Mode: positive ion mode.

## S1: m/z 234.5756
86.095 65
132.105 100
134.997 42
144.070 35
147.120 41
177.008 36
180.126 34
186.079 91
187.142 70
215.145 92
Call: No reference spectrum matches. No formula scored well. Elutes at 96 s.

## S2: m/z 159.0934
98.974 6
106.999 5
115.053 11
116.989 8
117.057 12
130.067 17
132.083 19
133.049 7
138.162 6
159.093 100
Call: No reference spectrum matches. No formula scored well. Mass differences fit HCN to 132.083. Elutes at 112 s.

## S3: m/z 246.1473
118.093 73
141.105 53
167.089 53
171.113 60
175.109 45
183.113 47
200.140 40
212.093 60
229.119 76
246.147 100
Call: Ion formula C10H20N3O4+; adduct and structure open. This scan alone may not settle the call. Elutes at 75 s.

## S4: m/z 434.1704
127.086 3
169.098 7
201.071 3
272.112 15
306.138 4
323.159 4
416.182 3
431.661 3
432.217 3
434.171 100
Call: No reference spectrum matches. Tentative formulas, best first: C24H24N3O5+ (score 0.10, explains 73%). Elutes at 92 s.

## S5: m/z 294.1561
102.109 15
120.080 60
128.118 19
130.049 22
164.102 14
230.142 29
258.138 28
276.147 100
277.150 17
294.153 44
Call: Ion formula C12H24NO7+; adduct and structure open. This scan alone may not settle the call. Elutes at 57 s.

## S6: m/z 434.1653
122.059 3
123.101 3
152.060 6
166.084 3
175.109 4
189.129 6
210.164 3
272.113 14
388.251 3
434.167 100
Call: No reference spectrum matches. No formula scored well. Mass differences fit C6H10O5 to 272.113. Elutes at 75 s.

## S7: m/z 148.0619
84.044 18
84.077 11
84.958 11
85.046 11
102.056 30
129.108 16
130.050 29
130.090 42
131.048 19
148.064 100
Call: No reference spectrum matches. No formula scored well. Mass differences fit H2O to 130.050, CH2O2 to 102.056. Fragments with one fitting formula: 102.056 C4H8NO2+. Elutes at 31 s.

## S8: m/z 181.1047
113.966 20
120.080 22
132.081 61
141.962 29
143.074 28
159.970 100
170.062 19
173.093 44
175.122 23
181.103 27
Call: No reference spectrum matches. No formula scored well. Elutes at 95 s.

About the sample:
Species: Mus musculus
Instrument: maXis
Preparation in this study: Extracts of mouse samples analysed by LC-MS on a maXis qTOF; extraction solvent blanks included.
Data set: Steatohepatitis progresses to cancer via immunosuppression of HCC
